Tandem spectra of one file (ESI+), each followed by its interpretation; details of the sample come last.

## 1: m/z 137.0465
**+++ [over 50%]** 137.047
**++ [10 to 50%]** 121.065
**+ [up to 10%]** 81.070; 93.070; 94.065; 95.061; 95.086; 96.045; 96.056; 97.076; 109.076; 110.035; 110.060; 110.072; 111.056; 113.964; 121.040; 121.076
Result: Tentative composition C5H5N4O+. This scan alone may not settle the call. RT 334 s.

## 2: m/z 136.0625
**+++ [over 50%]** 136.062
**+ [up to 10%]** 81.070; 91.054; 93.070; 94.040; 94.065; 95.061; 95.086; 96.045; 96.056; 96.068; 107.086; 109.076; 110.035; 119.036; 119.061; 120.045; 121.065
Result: Tentative composition C5H6N5+. RT 334 s.

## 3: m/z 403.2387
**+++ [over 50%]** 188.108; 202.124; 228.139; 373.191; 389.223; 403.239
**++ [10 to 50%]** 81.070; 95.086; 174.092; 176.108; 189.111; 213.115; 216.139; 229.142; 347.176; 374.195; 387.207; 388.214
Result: The ion at 202.124 would be the monomer if this is a proton-bound dimer. Losses from the precursor: C4H8 to 347.176. Tentative formulas, best first: C26H31N2O2+ (score 0.66, explains 78%). If right, neutral C26H30N2O2, [M+H]+. If C26H31N2O2+: peaks explained: 389.223 C25H29N2O2+, 387.207 C25H27N2O2+, 373.191 C24H25N2O2+, 347.176 C22H23N2O2+, 228.139 C15H18NO+, 216.139 C14H18NO+, 202.124 C13H16NO+, 188.108 C12H14NO+, 176.108 C11H14NO+, 174.092 C11H12NO+, 95.086 C7H11+, 81.070 C6H9+. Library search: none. RT 332 s.

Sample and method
Sample origin: Mus musculus
Instrument: Q-Exactive
Preparation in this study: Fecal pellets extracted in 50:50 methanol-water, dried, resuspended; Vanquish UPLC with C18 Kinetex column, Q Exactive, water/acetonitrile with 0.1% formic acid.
Material: feces
Project: assorted dataset
Tags: hypoxia atherosclerosis sleep apnea
